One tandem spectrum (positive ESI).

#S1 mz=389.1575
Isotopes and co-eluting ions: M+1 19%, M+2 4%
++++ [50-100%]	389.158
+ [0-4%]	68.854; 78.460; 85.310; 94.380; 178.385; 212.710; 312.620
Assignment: Ion formula C16H30KO8+; adduct and structure open. This ion alone may not settle the call. RT = 3.7 min CE 30.

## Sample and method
Source: Arabidopsis thaliana
Acquired on: Thermo Q Exactive HF hybrid Orbitrap
Method: HILIC amide, positive mode
Material: plant tissue
Dataset: Arabidopsis Nit1 knockout metabolomics
Repository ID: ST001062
